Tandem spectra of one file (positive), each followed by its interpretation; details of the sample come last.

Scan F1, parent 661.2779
strong (>30%): 403.189 335.125 [C19H20NaO4+] 404.191 334.117 [C19H19NaO4+•] 500.828
medium (5-30%): 501.330 336.135 229.086 [C14H13O3+]
weak (<5%): 281.082 [C17H13O4+] 319.103 502.335 313.141 396.252 343.189 501.842 595.401 405.202 280.133 283.174 352.126 257.089
-> Ion C39H42NaO8+, likely [M+Na]+ of C39H42O8; structure open. Elutes at 9.3 min.

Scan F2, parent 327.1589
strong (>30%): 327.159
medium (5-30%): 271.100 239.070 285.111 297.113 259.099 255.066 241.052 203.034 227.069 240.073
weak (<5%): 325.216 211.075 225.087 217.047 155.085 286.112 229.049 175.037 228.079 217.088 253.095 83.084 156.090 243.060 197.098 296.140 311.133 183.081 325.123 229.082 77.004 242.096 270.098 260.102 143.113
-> Ion C20H23O4+, likely [M+H]+ of C20H22O4; structure open. Elutes at 9.5 min.

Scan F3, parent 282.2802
strong (>30%): 282.281 [C18H36NO+ (precursor)]
medium (5-30%): 265.254 [C18H33O+ (NH3 lost)] 83.086 [C6H11+] 247.242 [C18H31+ (H2O + NH3 lost)] 97.102 [C7H13+] 135.117 [C10H15+] 111.114 114.093 125.097 95.087 128.107 [C7H14NO+]
weak (<5%): 149.133 [C11H17+] 163.150 266.259 95.064 81.069 [C6H9+] 100.073 139.110 97.065 [C6H9O+] 137.130 125.134 248.256 191.184 109.102 [C8H13+] 111.081 [C7H11O+] 121.104 143.127 223.243 [C16H31+ (C2H5NO lost)] 264.265 84.088 123.119 156.137 271.081 177.170 213.058 184.166
-> A weak lead: FA 18:1 amide, C18H35NO, [M+H]+. Elutes at 9.3 min.

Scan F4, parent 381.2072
strong (>30%): 313.145 [C19H21O4+ (C5H8 lost)] 257.082 [C15H13O4+]
medium (5-30%): 314.148 215.034 [C12H7O4+] 258.085 215.071 [C13H11O3+] 381.208 [C24H29O4+ (precursor)]
weak (<5%): 271.098 229.086
-> Ion C24H29O4+, likely [M+H]+ of C24H28O4; structure open. Likely class: Coumarins and derivatives. Elutes at 9.3 min.
Possible structures for C24H28O4 [M+H]+ (probability): Ponfolin, C=CC(C)(C)Oc1c2c(c(C(C)(C)C=C)c3oc(=O)ccc13)OC(C)(C)C=C2 (48%); Clausarin, C=CC(C)(C)c1cc2c(O)c3c(c(C(C)(C)C=C)c2oc1=O)OC(C)(C)C=C3 (6%); not listed (46%)

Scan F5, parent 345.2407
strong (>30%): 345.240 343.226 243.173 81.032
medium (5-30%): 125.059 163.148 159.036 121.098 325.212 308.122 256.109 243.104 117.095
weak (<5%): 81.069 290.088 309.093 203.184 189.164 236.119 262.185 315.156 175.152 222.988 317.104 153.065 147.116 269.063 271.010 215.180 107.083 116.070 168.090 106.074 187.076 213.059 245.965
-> Tentative composition C20H34NaO3+. A better scan would help confirm this. Elutes at 9.3 min.

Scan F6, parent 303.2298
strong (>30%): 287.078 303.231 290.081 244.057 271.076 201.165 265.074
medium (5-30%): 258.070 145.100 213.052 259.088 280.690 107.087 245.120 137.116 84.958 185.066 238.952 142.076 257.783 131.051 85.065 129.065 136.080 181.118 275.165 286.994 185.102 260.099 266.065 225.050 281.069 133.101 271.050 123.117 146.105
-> Tentative composition C18H32NaO2+. Another ion of the same compound would help confirm this. Much of the strong signal is not assigned to this ion. Elutes at 9.4 min.

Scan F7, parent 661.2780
strong (>30%): 403.189 335.125 [C19H20NaO4+] 404.195
medium (5-30%): 334.119 501.329 500.829 336.128
weak (<5%): 281.081 [C17H13O4+] 257.085 313.144 [C19H21O4+] 381.203 501.833 337.136 319.095 161.136 282.087 405.199 314.144 512.317
-> Ion C39H42NaO8+, likely [M+Na]+ of C39H42O8; structure open. Elutes at 9.3 min.

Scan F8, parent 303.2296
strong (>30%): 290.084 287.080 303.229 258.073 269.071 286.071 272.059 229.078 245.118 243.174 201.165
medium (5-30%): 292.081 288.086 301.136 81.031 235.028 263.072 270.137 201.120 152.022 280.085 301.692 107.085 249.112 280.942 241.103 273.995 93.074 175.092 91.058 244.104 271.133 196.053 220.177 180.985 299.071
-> The ion is C18H32NaO2+. Another ion of the same compound would help confirm this. Much of the strong signal is not assigned to this ion. Elutes at 9.5 min.

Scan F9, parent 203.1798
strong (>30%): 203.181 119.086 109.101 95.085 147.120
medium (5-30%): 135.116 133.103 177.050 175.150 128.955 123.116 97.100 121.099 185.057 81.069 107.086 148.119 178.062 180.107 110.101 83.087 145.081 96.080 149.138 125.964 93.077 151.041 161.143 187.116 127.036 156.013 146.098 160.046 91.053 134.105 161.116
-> Neutral losses: C5H8 to 135.116. By mass alone: 135.116 C10H15+, 123.116 C9H15+, 119.086 C9H11+, 109.101 C8H13+, 107.086 C8H11+, 95.085 C7H11+, 91.053 C7H7+. Elutes at 9.5 min.

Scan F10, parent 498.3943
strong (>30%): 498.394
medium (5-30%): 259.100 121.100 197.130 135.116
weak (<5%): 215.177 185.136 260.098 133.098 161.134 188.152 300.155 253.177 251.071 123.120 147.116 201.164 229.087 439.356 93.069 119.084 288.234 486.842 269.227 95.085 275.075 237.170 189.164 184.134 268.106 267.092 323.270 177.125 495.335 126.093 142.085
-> Tentative composition C32H52NO3+. Elutes at 9.4 min.

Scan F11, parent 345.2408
strong (>30%): 243.172 [C15H24NaO+] 81.030 [C3H6NaO+] 345.242 [C20H34NaO3+ (precursor)] 125.056 [C5H10NaO2+]
medium (5-30%): 163.149 213.055 244.178 143.070 [C7H11O3+] 261.190 185.058 228.098 89.056 228.080 149.124 177.054 80.951 271.101 187.086 158.096 343.113 255.086 284.199 339.214 157.076 235.131 [C12H20NaO3+] 243.095 300.072 99.041 [C3H8NaO2+] 307.306 81.070 [C6H9+] 175.040 131.084 176.072 261.106 324.058 100.119
-> Tentative composition C20H34NaO3+. Elutes at 9.5 min.

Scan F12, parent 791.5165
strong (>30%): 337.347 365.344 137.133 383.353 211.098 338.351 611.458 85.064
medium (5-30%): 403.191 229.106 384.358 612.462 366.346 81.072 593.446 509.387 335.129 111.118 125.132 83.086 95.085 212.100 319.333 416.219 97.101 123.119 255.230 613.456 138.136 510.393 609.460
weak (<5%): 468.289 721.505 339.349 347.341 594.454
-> By mass alone: 137.133 C10H17+, 125.132 C9H17+, 111.118 C8H15+, 97.101 C7H13+, 95.085 C7H11+, 83.086 C6H11+. Elutes at 9.3 min.

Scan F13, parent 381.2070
strong (>30%): 313.144 [C19H21O4+ (C5H8 lost)]
medium (5-30%): 257.081 [C15H13O4+] 314.146 379.288 381.202 [C24H29O4+ (precursor)] 271.096 [C16H15O4+] 371.100 215.036
weak (<5%): 245.081 [C14H13O4+] 215.071 [C13H11O3+] 229.049 [C13H9O4+] 271.133 [C17H19O3+] 259.098 258.085 217.050 229.090 201.051 270.126 175.037 159.041 244.104 266.074 165.073 243.073 129.075 135.044 186.077 239.079 215.104
-> Ion C24H29O4+, likely [M+H]+ of C24H28O4; structure open. Likely class: Coumarins and derivatives. Elutes at 9.5 min.
Possible structures for C24H28O4 [M+H]+ (probability): Ponfolin, C=CC(C)(C)Oc1c2c(c(C(C)(C)C=C)c3oc(=O)ccc13)OC(C)(C)C=C2 (48%); Clausarin, C=CC(C)(C)c1cc2c(O)c3c(c(C(C)(C)C=C)c2oc1=O)OC(C)(C)C=C3 (6%); not listed (46%)

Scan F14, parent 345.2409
strong (>30%): 243.172 [C15H24NaO+] 81.032 [C3H6NaO+] 345.241 [C20H34NaO3+ (precursor)] 125.058 [C5H10NaO2+]
medium (5-30%): 81.067 126.063 161.134 244.172 261.186 [C17H25O2+ (C3H9NaO lost)] 203.182 119.084 143.065 81.016 255.129 144.068 89.057 308.091 281.089 163.143 177.035 322.116 133.096 187.148 [C14H19+] 158.060 189.049 246.119 247.081 191.189 267.099 116.071 179.070 313.072 90.065 137.058 [C6H10NaO2+] 151.095 242.120
-> Tentative composition C20H34NaO3+. A better scan would help confirm this. Elutes at 9.5 min.

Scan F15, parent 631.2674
strong (>30%): 403.190 334.117 [C19H19NaO4+•]
medium (5-30%): 335.124 [C19H20NaO4+] 404.193 121.029 [C7H5O2+] 611.451 337.344 251.071 [C16H11O3+] 383.349 631.259 [C38H40NaO7+ (precursor)] 336.129 251.124 [C12H20NaO4+] 405.196 265.080 396.252
weak (<5%): 223.060 [C11H11O5+] 119.083 333.151 406.252 628.389 629.322 229.091 127.039 [C6H7O3+] 232.104 358.986 203.115 109.102 349.067 405.117 291.095 436.226 315.146 412.147 477.144 259.084 319.102
-> Ion C38H40NaO7+, likely [M+Na]+ of C38H40O7; structure open. Likely class: Coumarins and derivatives. Elutes at 9.4 min.
Possible structures for C38H40O7 [M+Na]+ (probability): C=CC(C)(C)c1cc2c(OC3CC(C)(C)Oc4ccc5ccc(=O)oc5c43)c3c(c(C(C)(C)C=C)c2oc1=O)OC(C)(C)C=C3 (in silico) (14%); not listed (86%)

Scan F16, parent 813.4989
strong (>30%): 813.499 [C41H74NaO14+ (precursor)]
medium (5-30%): 651.447
weak (<5%): 652.449 259.098 809.550 633.427 423.331 [C22H47O7+] 810.556 405.336 406.342 424.334 [C29H44O2+•] 811.482 265.085 421.223 [C23H33O7+] 634.437 811.535 421.306 229.090 437.219 [C23H33O8+] 185.048 203.177 263.217 653.458 [C35H66NaO9+] 567.330 651.381 337.344 203.108 147.116 [C11H15+] 269.098 [C11H18NaO6+] 334.114 432.188 145.050 [C6H9O4+] 233.113 288.093 773.074 810.306
-> Tentative composition C41H74NaO14+. Elutes at 9.3 min.

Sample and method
Organism or sample type: Citrus sinensis
MS platform: maXis 4G
Preparation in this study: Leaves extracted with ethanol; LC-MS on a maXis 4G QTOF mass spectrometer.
Material: leaf
Method: maXis 4G LC-MS
Extract: ethanol
Study: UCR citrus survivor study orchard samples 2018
